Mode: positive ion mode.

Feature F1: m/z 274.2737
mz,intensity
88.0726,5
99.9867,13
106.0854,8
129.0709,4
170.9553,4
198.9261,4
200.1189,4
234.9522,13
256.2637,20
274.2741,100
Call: Composition C16H36NO2+; not identified further. It comes off at 5.8 min.

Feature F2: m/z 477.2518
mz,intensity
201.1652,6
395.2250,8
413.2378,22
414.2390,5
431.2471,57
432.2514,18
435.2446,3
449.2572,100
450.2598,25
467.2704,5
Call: Mass differences fit CO to 449.2572, CH2O2 to 431.2471, CH2O2 + H2O to 413.2378. No confident formula. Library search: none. It comes off at 5.8 min.

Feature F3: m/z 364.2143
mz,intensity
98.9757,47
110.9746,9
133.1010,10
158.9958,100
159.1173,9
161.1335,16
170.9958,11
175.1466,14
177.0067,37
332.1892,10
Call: Mass differences fit CH4O to 332.1892, C8H13NO5 to 161.1335. By mass alone: 161.1335 C12H17+, 159.1173 C12H15+, 133.1010 C10H13+. No confident formula. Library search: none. It comes off at 5.9 min.

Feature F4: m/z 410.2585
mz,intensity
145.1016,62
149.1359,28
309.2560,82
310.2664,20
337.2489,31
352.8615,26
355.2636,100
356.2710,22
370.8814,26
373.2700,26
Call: By mass alone: 145.1016 C11H13+. No confident formula. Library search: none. It comes off at 6.2 min.

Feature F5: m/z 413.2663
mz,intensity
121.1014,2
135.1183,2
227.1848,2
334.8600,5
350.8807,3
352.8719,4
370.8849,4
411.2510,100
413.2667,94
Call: Composition C24H38NaO4+; not identified further. This scan alone may not settle the call. It comes off at 6.2 min.

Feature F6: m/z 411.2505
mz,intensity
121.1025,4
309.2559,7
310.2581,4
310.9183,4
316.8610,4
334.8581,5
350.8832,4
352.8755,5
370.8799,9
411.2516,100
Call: Composition C24H36NaO4+; not identified further. This scan alone may not settle the call. It comes off at 6.2 min.

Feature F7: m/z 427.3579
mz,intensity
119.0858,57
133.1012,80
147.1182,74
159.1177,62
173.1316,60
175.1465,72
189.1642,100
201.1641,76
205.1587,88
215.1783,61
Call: Best ion formula, uncertain: C29H47O2+. This scan alone may not settle the call. It comes off at 7.0 min.
Possible structures for C29H46O2 [M+H]+ (probability): CC1C(=O)CCC2(C)C1CCC1(C)C2CCC2C3C4OCC3(CCC4(C)C)CCC21C, p=0.05; CC1(C)CCC23CCC4(C)C(CCC5C6(C)CCC(=O)C(C)(C)C6CCC54C)C2C1O3, p=0.04; CC1(C)CCC2(O)CCC3(C)C(=CCC4C5(C)CCC(=O)C(C)(C)C5CCC43C)C2C1, p=0.03; not listed, p=0.88
Peak formulas, by exact mass: 205.1587: C14H21O+; 201.1641: C15H21+; 189.1642: C14H21+; 159.1177: C12H15+; 133.1012: C10H13+; 119.0858: C9H11+

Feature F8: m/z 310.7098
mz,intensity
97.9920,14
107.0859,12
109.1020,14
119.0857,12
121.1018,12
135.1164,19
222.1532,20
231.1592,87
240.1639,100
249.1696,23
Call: By mass alone: 109.1020 C8H13+, 107.0859 C8H11+. No confident formula. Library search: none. It comes off at 7.7 min.

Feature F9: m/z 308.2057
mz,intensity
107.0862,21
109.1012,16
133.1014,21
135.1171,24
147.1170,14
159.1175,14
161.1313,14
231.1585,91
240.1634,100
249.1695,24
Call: By mass alone: 159.1175 C12H15+, 147.1170 C11H15+, 135.1171 C10H15+, 133.1014 C10H13+, 109.1012 C8H13+, 107.0862 C8H11+. No confident formula. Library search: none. It comes off at 7.7 min.

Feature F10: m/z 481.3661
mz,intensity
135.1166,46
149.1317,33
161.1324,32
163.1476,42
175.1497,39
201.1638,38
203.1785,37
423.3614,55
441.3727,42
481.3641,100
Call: Likely formula C30H50O3 ([M+Na]+, ion C30H50NaO3+). It comes off at 7.7 min.
Peak formulas, by exact mass: 481.3641: precursor; 203.1785: C15H23+; 201.1638: C15H21+; 163.1476: C12H19+; 161.1324: C12H17+; 149.1317: C11H17+; 135.1166: C10H15+

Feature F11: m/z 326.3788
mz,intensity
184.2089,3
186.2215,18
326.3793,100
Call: [M]+ of C22H48N; a weak lead is Didecyl-dimethylammonium, CCCCCCCCCC[N+](C)(C)CCCCCCCCCC or something close to it. This scan alone may not settle the call. It comes off at 7.8 min.
Possible structures for C22H48N [M]+ (probability): Didecyl-dimethylammonium, CCCCCCCCCC[N+](C)(C)CCCCCCCCCC, p=0.57; not listed, p=0.43
Peak formulas, by exact mass: 326.3793: precursor; 186.2215: C12H28N+

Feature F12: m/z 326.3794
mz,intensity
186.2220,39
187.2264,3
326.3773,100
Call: Likely Didecyl-dimethylammonium, CCCCCCCCCC[N+](C)(C)CCCCCCCCCC or a close isomer (C22H48N, [M]+). This scan alone may not settle the call. It comes off at 7.8 min.
Possible structures for C22H48N [M]+ (probability): Didecyl-dimethylammonium, CCCCCCCCCC[N+](C)(C)CCCCCCCCCC, p=0.89; not listed, p=0.11
Peak formulas, by exact mass: 326.3773: precursor; 186.2220: C12H28N+

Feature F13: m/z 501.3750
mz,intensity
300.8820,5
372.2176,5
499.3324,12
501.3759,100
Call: Best ion formula, uncertain: C32H51O4+. The selected precursor is its M+2 isotope peak. It comes off at 8.4 min.

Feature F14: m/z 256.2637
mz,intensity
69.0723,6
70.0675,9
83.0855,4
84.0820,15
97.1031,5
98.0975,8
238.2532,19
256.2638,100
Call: Composition C16H34NO+; not identified further. This scan alone may not settle the call. It comes off at 9.1 min.

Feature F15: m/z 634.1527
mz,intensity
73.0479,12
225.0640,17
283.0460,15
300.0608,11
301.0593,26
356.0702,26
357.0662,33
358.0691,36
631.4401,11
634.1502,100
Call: Formula candidates: C30H29NNaO13+ (87% of fragment height). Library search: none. It comes off at 9.3 min.

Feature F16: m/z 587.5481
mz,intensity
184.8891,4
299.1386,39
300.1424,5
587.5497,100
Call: Composition C36H72N2NaO2+; not identified further. This ion alone may not settle the call. It comes off at 9.3 min.

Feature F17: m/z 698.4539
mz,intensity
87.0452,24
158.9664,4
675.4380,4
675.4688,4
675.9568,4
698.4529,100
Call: Reads as siloxane background ion. This scan alone may not settle the call. It comes off at 9.7 min.

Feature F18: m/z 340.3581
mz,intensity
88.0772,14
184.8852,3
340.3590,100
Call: Composition C22H46NO+; not identified further. This scan alone may not settle the call. It comes off at 9.8 min.

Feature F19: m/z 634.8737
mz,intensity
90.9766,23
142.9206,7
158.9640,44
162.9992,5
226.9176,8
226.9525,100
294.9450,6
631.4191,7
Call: Reads as inorganic or metal-containing ion. It comes off at 11.5 min.

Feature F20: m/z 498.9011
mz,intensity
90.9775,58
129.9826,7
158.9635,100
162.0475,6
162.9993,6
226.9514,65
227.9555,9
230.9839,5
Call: Probably not a sample metabolite as such: salt cluster ion, C7H3O10F6Na6+. It comes off at 11.6 min.

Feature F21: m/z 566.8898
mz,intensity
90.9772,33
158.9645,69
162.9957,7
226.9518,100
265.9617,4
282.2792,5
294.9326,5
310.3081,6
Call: Reads as inorganic or metal-containing ion. It comes off at 11.6 min.

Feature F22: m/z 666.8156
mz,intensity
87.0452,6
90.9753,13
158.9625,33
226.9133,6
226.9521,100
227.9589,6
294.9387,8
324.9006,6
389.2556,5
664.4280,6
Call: Reads as inorganic or metal-containing ion. It comes off at 11.6 min.

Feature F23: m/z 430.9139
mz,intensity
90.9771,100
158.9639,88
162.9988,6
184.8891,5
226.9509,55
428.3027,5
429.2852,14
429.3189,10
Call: Probably not a sample metabolite as such: salt cluster ion, C6H6O12Na7+. It comes off at 11.7 min.

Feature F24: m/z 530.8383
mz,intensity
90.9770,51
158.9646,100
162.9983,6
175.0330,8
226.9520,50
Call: Probably not a sample metabolite as such: salt cluster ion, C5H9O12Cl2Na7K+. It comes off at 11.8 min.

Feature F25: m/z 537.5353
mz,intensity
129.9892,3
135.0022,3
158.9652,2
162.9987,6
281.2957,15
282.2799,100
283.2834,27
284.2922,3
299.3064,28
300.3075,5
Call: [M+H]+ of C34H68N2O2; a weak lead is N-[2-(hexadecanoylamino)ethyl]hexadecanamide, CCCCCCCCCCCCCCCC(=O)NCCNC(=O)CCCCCCCCCCCCCCC or something close to it. It comes off at 11.8 min.
Possible structures for C34H68N2O2 [M+H]+ (probability): N-[2-(hexadecanoylamino)ethyl]hexadecanamide, CCCCCCCCCCCCCCCC(=O)NCCNC(=O)CCCCCCCCCCCCCCC, p=0.68; not listed, p=0.32
Peak formulas, by exact mass: 299.3064: C18H39N2O+; 282.2799: C18H36NO+; 281.2957: C18H37N2+

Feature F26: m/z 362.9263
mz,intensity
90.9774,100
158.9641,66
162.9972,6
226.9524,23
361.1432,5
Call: Reads as inorganic or metal-containing ion. It comes off at 11.9 min.

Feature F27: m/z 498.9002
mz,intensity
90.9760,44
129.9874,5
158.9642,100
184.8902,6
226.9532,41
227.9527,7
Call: Probably not a sample metabolite as such: salt cluster ion, C7H3O10F6Na6+. It comes off at 12.1 min.

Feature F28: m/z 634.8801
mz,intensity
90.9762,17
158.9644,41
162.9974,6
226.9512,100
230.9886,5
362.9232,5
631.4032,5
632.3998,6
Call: Reads as inorganic or metal-containing ion. It comes off at 12.1 min.

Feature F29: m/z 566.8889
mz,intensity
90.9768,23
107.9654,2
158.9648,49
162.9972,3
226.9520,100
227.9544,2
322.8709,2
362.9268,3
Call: Reads as inorganic or metal-containing ion. It comes off at 12.2 min.

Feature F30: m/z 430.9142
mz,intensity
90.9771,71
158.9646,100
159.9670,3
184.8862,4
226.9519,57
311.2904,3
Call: Probably not a sample metabolite as such: salt cluster ion, C6H6O12Na7+. It comes off at 12.2 min.

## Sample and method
Organism or sample type: Mus musculus
Mass spectrometer: maXis
Preparation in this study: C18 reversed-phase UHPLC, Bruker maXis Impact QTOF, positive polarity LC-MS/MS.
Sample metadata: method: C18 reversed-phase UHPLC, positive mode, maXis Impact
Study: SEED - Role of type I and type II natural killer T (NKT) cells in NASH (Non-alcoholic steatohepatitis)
